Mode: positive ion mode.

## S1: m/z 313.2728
strong (>30%): 57.0704 [C4H9+] 71.0858 [C5H11+] 81.0700 [C6H9+] 85.1013 [C6H13+] 95.0855 [C7H11+] 109.1011 [C8H13+] 313.2733 [C19H37O3+ precursor]
medium (5-30%): 55.0547 [C4H7+] 57.0340 [C3H5O+] 67.0545 [C5H7+] 69.0703 [C5H9+] 83.0858 [C6H11+] 93.0700 [C7H9+] 97.1012 [C7H13+] 113.0963 [C7H13O+] 123.1167 [C9H15+] 239.2374 [C16H31O+ loss of C3H6O2] 253.1955
weak (<5%): 79.0545 [C6H7+] 91.0541 [C7H7+] 99.0442 [C5H7O2+] 111.0801 [C7H11O+] 111.1166 [C8H15+] 125.0958 [C8H13O+] 135.1161 [C10H15+] 157.1013 189.1118 276.9843
Probably MG 16:0, C19H38O4, as [M+H-H2O]+. RT = 6.7 min

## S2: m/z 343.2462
strong (>30%): 55.0547 [C4H7+] 57.0704 [C4H9+] 97.1012 [C7H13+] 125.0961 [C8H13O+] 127.1118 [C8H15O+]
medium (5-30%): 67.0546 [C5H7+] 69.0703 [C5H9+] 79.0544 [C6H7+] 81.0700 [C6H9+] 83.0855 [C6H11+] 95.0855 [C7H11+] 107.0854 [C8H11+] 109.1013 [C8H13+]
weak (<5%): 57.0342 71.0859 99.0801 [C6H11O+] 121.1011 143.1067 [C8H15O2+]
Ion formula probably C19H35O5+. RT = 6.8 min

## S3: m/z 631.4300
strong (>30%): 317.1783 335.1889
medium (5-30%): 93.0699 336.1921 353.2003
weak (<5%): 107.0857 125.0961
By mass alone: 93.0699 C7H9+. Ranked ion formulas (unconfirmed): C36H59N2O7+, score 0.12. RT = 6.3 min

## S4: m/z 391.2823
strong (>30%): 391.2850 [C24H39O4+ precursor]
medium (5-30%): 57.0704 [C4H9+] 69.0702 [C5H9+] 71.0859 [C5H11+] 81.0702 [C6H9+] 85.0134 93.0698 [C7H9+] 95.0853 [C7H11+] 97.0652 [C6H9O+] 99.0807 [C6H11O+] 107.0857 [C8H11+] 111.0806 [C7H11O+] 123.0808 [C8H11O+] 137.9921 167.0701 [C9H11O3+] 322.9706
Ion formula probably C24H39O4+. This scan alone may not settle the call. RT = 7.2 min

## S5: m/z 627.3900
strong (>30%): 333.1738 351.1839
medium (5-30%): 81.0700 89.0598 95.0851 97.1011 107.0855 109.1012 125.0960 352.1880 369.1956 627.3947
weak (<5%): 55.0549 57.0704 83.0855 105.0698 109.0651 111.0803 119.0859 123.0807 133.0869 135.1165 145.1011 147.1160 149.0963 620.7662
By mass alone: 125.0960 C8H13O+, 109.1012 C8H13+, 107.0855 C8H11+, 97.1011 C7H13+, 95.0851 C7H11+, 89.0598 C4H9O2+, 81.0700 C6H9+. RT = 6.6 min

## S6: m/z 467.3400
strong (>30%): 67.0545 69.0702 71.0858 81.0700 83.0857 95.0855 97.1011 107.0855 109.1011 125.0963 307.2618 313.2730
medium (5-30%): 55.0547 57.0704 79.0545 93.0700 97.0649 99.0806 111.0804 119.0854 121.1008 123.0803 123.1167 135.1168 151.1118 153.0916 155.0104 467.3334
By mass alone: 151.1118 C10H15O+, 135.1168 C10H15+, 125.0963 C8H13O+, 123.1167 C9H15+, 123.0803 C8H11O+, 121.1008 C9H13+, 119.0854 C9H11+, 111.0804 C7H11O+, 109.1011 C8H13+, 107.0855 C8H11+, 99.0806 C6H11O+, 97.1011 C7H13+, 97.0649 C6H9O+, 95.0855 C7H11+, 93.0700 C7H9+, 83.0857 C6H11+, 81.0700 C6H9+, 79.0545 C6H7+, 71.0858 C5H11+, 69.0702 C5H9+, 67.0545 C5H7+. RT = 6.5 min

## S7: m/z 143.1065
strong (>30%): 55.0547 [C4H7+ loss of C4H8O2] 83.0857 [C6H11+ loss of C2H4O2] 97.1012 [C7H13+ loss of CH2O2]
medium (5-30%): 55.0184 [C3H3O+ loss of C5H12O] 67.0546 [C5H7+ loss of C3H8O2] 69.0337 [C4H5O+ loss of C4H10O] 69.0702 [C5H9+ loss of C3H6O2] 71.0495 [C4H7O+ loss of C4H8O] 79.0181 79.0543 [C6H7+ loss of C2H8O2] 81.0702 [C6H9+ loss of C2H6O2] 83.0493 [C5H7O+ loss of C3H8O] 85.0650 [C5H9O+ loss of C3H6O] 88.0232 97.0649 [C6H9O+ loss of C2H6O] 107.0855 [C8H11+ loss of 2 H2O] 125.0961 [C8H13O+ loss of H2O] 128.0619
weak (<5%): 57.0703 [C4H9+ loss of C4H6O2] 103.0541 120.9649 141.0699 143.1069 [C8H15O2+ precursor]
Likely formula C8H14O2 ([M+H]+, ion C8H15O2+). RT = 7.0 min

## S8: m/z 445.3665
strong (>30%): 69.0702 [C5H9+] 81.0698 [C6H9+] 95.0856 [C7H11+] 107.0853 [C8H11+] 109.1012 [C8H13+] 175.1119 [C12H15O+] 191.1064 [C12H15O2+] 287.2009 [C19H27O2+] 409.3478 427.3584 445.3677 [C29H49O3+ precursor]
medium (5-30%): 71.0858 [C5H11+] 83.0856 [C6H11+] 93.0699 [C7H9+] 97.1011 [C7H13+] 105.0699 [C8H9+] 119.0855 [C9H11+] 121.1011 [C9H13+] 125.0965 [C8H13O+] 131.0859 [C10H11+] 133.1013 [C10H13+] 135.1170 [C10H15+] 147.1167 [C11H15+] 157.1009 [C12H13+] 159.1166 [C12H15+] 161.1321 [C12H17+] 173.0965 [C12H13O+] 269.1901
Likely formula C29H48O3 ([M+H]+, ion C29H49O3+). Likely class: Steroids and steroid derivatives. RT = 6.9 min

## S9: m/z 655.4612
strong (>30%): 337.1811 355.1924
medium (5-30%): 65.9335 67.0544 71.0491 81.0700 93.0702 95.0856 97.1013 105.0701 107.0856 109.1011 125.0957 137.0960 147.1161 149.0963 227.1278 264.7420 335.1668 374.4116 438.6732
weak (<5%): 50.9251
By mass alone: 149.0963 C10H13O+, 137.0960 C9H13O+, 125.0957 C8H13O+, 109.1011 C8H13+, 107.0856 C8H11+, 105.0701 C8H9+, 97.1013 C7H13+, 95.0856 C7H11+, 93.0702 C7H9+, 81.0700 C6H9+, 71.0491 C4H7O+, 67.0544 C5H7+. RT = 7.0 min

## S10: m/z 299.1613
strong (>30%): 55.0548 [C4H7+] 57.0704 [C4H9+ (piece *CCCC)] 81.0701 [C6H9+] 83.0856 [C6H11+] 95.0855 [C7H11+] 101.0961 [C6H13O+ (piece *CCOCCCC)] 109.1012 [C8H13+] 199.0729 [C6H16O5P+ (piece *OP(=O)(O)OCCOCCCC)] 299.1627 [C12H28O6P+ precursor]
medium (5-30%): 59.0496 [C3H7O+] 67.0546 [C5H7+] 69.0702 [C5H9+] 71.0859 [C5H11+] 79.0547 [C6H7+] 91.0543 [C7H7+] 97.0652 [C6H9O+] 97.1011 [C7H13+] 98.9842 [H4O4P+] 99.0803 [C6H11O+] 107.0854 [C8H11+] 116.0192 123.1170 [C9H15+] 133.1011 [C10H13+] 133.8389 140.1324 143.0861 [C11H11+] 159.1167 [C12H15+] 263.8594
[M+H]+ of C12H27O6P, probably Bis(2-butoxyethyl) hydrogen phosphate, CCCCOCCOP(=O)(O)OCCOCCCC. Likely class: Organic phosphoric acids and derivatives. RT = 6.6 min.
Chance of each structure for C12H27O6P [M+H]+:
Bis(2-butoxyethyl) hydrogen phosphate, CCCCOCCOP(=O)(O)OCCOCCCC 0.77
bis[2-(2-methylpropoxy)ethyl] hydrogen phosphate, CC(C)COCCOP(=O)(O)OCCOCC(C)C 0.05
other 0.18

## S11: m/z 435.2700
strong (>30%): 81.0701 [C6H9+] 95.0856 [C7H11+] 435.2713 [C23H40NaO6+ precursor]
medium (5-30%): 55.0547 [C4H7+] 57.0704 [C4H9+] 67.0545 [C5H7+] 69.0702 [C5H9+] 71.0858 [C5H11+] 79.0545 [C6H7+] 93.0700 [C7H9+] 97.0651 [C6H9O+] 99.0805 [C6H11O+] 107.0856 [C8H11+] 109.1014 [C8H13+] 111.0805 [C7H11O+] 119.0856 [C9H11+] 121.1013 [C9H13+] 123.0805 [C8H11O+] 125.0963 [C8H13O+] 133.1013 [C10H13+] 135.0811 [C9H11O+] 135.1168 [C10H15+] 139.1118 [C9H15O+] 145.1013 [C11H13+] 163.1118 [C11H15O+] 165.1270 [C11H17O+] 205.1224 [C13H17O2+] 362.9831
Ion formula probably C23H40NaO6+. This ion alone may not settle the call. RT = 6.6 min

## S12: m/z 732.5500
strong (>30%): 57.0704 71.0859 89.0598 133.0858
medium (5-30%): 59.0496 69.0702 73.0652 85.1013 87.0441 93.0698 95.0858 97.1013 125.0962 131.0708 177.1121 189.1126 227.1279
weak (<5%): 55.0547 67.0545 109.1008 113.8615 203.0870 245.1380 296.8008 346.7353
By mass alone: 133.0858 C6H13O3+, 125.0962 C8H13O+, 97.1013 C7H13+, 95.0858 C7H11+, 93.0698 C7H9+, 89.0598 C4H9O2+, 87.0441 C4H7O2+, 85.1013 C6H13+, 73.0652 C4H9O+, 71.0859 C5H11+, 69.0702 C5H9+, 59.0496 C3H7O+. Often a marker: 133.0858 (polyethylene glycol unit), 89.0598 (polyethylene glycol unit); isomers are possible. RT = 6.6 min

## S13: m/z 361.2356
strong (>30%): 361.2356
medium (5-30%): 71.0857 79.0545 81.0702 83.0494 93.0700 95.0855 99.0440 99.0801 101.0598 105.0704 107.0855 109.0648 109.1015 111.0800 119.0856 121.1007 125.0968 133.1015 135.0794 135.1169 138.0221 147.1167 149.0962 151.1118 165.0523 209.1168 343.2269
By mass alone: 151.1118 C10H15O+, 149.0962 C10H13O+, 147.1167 C11H15+, 135.1169 C10H15+, 133.1015 C10H13+, 121.1007 C9H13+, 119.0856 C9H11+, 111.0800 C7H11O+, 109.1015 C8H13+, 109.0648 C7H9O+, 107.0855 C8H11+, 101.0598 C5H9O2+, 99.0801 C6H11O+, 99.0440 C5H7O2+, 95.0855 C7H11+, 93.0700 C7H9+, 83.0494 C5H7O+, 81.0702 C6H9+, 79.0545 C6H7+, 71.0857 C5H11+. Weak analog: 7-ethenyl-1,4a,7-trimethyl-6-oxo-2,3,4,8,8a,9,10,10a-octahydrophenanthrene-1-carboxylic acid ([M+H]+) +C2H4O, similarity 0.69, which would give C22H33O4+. RT = 6.4 min

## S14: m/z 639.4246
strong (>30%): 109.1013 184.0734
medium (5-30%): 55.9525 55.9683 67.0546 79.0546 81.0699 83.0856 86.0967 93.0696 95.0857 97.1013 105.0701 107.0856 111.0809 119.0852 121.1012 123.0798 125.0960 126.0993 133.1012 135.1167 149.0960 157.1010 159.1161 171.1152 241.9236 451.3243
By mass alone: 157.1010 C12H13+, 149.0960 C10H13O+, 135.1167 C10H15+, 133.1012 C10H13+, 125.0960 C8H13O+, 121.1012 C9H13+, 119.0852 C9H11+, 109.1013 C8H13+, 107.0856 C8H11+, 105.0701 C8H9+, 97.1013 C7H13+, 95.0857 C7H11+, 93.0696 C7H9+, 86.0967 C5H12N+, 83.0856 C6H11+, 81.0699 C6H9+, 79.0546 C6H7+, 67.0546 C5H7+. RT = 6.7 min

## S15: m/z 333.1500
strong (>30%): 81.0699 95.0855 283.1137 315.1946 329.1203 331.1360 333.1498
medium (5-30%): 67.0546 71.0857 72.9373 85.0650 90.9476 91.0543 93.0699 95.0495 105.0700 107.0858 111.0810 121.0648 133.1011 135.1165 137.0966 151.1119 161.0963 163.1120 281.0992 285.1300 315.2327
By mass alone: 163.1120 C11H15O+, 151.1119 C10H15O+, 135.1165 C10H15+, 133.1011 C10H13+, 121.0648 C8H9O+, 107.0858 C8H11+, 105.0700 C8H9+, 95.0855 C7H11+, 95.0495 C6H7O+, 93.0699 C7H9+, 91.0543 C7H7+, 85.0650 C5H9O+, 81.0699 C6H9+, 71.0857 C5H11+, 67.0546 C5H7+. Often a marker: 91.0543 (benzyl or tropylium); isomers are possible. RT = 6.3 min

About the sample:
Species: Homo sapiens
Mass spectrometer: Q Exactive
Sample metadata: material: stool; time: visit 2; method: C18 reverse phase, positive mode, Q Exactive; extract: ethanol-water (9:1); treatment: baseline (normal sleep)
Data set: ONR Primary - Stool
